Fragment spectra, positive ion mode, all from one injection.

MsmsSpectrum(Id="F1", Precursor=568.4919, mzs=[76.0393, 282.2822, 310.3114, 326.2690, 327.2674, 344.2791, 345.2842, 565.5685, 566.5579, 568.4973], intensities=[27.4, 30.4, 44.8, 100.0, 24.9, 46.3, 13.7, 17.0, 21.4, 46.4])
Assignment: Likely formula C34H65NO5 ([M+H]+, ion C34H66NO5+). Class: Carboxylic acids and derivatives. A better scan would help confirm this. Observed at 13.5 min.
Candidates for C34H65NO5 [M+H]+, with the chance of each: CC(C)CCCCCCCCCCCC(=O)OC(CCCCCCCCCCCC(C)C)CC(=O)NCC(=O)O 30%; CCCCCCCCCCCCCCC(CC(=O)NCC(=O)O)OC(=O)CCCCCCCCCCCC(C)C 6%; none of these 64%
Peak formulas, by exact mass: m/z 568.4973 precursor; m/z 344.2791 C19H38NO4+; m/z 326.2690 C19H36NO3+; m/z 76.0393 C2H6NO2+

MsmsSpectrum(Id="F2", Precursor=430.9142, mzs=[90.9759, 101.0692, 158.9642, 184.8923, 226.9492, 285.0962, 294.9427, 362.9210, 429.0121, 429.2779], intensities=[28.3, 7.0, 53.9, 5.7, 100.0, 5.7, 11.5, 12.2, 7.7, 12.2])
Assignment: Likely inorganic or metal-containing ion. Observed at 14.6 min.

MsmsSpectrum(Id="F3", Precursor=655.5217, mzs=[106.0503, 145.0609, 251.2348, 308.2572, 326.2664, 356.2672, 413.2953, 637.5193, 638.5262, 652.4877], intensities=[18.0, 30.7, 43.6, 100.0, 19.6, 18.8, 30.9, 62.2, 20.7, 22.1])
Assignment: Tentatively NAGlySer 15:0/17:0, CCCCCCCCCCCCCCC(=O)OC(CCCCCCCC)CCCCCCCC(=O)NCC(=O)NC(CO)C(=O)O or a related isomer (C37H70N2O7, [M+H]+). Observed at 13.1 min.

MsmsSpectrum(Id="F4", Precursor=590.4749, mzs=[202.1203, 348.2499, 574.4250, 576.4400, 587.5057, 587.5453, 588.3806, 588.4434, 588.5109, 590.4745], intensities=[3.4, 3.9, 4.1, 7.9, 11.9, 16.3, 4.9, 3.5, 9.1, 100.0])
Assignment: The ion is C34H65NNaO5+. Another ion of the same compound would help confirm this. Observed at 13.5 min.

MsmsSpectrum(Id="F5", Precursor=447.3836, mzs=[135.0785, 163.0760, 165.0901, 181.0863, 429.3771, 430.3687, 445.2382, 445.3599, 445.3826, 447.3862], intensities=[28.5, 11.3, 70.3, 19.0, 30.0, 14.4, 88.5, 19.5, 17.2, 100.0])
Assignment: Unknown. Observed at 13.1 min.

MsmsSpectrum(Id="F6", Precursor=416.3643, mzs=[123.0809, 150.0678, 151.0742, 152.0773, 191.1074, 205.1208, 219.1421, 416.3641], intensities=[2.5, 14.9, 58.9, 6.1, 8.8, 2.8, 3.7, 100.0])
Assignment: Formula candidates: C24H51NO2P+, score 0.13. Observed at 13.0 min.

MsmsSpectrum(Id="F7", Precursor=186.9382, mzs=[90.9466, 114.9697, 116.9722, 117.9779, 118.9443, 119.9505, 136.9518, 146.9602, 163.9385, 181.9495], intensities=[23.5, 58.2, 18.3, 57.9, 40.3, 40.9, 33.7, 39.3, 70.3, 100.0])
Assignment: Likely inorganic or metal-containing ion. Observed at 15.0 min.

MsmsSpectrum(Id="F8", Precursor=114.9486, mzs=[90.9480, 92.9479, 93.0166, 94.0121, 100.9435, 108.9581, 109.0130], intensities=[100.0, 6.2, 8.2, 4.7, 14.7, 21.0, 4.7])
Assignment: Likely inorganic or metal-containing ion. Observed at 15.0 min.

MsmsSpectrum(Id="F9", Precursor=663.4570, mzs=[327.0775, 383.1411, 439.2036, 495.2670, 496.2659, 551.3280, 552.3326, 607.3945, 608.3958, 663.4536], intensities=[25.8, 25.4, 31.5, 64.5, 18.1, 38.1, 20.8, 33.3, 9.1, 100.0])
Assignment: Likely Tris(2,4-di-tert-butylphenyl)phosphate, CC(C)(C)c1ccc(OP(=O)(Oc2ccc(C(C)(C)C)cc2C(C)(C)C)Oc2ccc(C(C)(C)C)cc2C(C)(C)C)c(C(C)(C)C)c1 or a close isomer (C42H63O4P, [M+H]+). Class: Organic phosphoric acids and derivatives. Observed at 14.3 min.
Candidates for C42H63O4P [M+H]+, with the chance of each: Tris(2,4-di-tert-butylphenyl)phosphate, CC(C)(C)c1ccc(OP(=O)(Oc2ccc(C(C)(C)C)cc2C(C)(C)C)Oc2ccc(C(C)(C)C)cc2C(C)(C)C)c(C(C)(C)C)c1 41%; none of these 59%
Peak formulas, by exact mass: m/z 663.4536 precursor; m/z 552.3326 C34H49O4P+•; m/z 551.3280 C34H48O4P+; m/z 495.2670 C30H40O4P+; m/z 439.2036 C26H32O4P+; m/z 383.1411 C22H24O4P+; m/z 327.0775 C18H16O4P+

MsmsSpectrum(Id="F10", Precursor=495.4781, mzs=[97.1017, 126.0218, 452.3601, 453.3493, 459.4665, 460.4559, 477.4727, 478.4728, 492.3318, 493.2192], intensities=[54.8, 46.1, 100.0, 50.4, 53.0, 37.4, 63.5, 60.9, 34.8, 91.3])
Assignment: Small ions: 97.1017 C7H13+. Observed at 13.5 min.

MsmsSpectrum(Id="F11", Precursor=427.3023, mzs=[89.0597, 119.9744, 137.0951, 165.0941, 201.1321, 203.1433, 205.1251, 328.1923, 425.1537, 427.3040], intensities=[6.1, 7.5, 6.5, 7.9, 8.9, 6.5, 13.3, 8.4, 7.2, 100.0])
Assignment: Small ions: 89.0597 C4H9O2+. Observed at 14.1 min.

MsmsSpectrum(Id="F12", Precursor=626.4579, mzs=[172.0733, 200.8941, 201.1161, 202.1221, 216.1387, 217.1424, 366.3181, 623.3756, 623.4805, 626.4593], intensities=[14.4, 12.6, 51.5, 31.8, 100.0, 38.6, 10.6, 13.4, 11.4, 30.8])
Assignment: Not annotated. Observed at 13.6 min.

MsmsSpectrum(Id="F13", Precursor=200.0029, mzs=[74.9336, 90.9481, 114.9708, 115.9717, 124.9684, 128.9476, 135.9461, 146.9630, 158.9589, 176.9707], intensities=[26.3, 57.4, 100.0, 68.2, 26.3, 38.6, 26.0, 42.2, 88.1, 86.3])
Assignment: Likely inorganic or metal-containing ion. Observed at 15.0 min.

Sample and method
Organism or sample type: Mus musculus
Mass spectrometer: Bruker impact HD (Q-TOF)
Sample: material: feces; time: embryonic day 17.5
Project: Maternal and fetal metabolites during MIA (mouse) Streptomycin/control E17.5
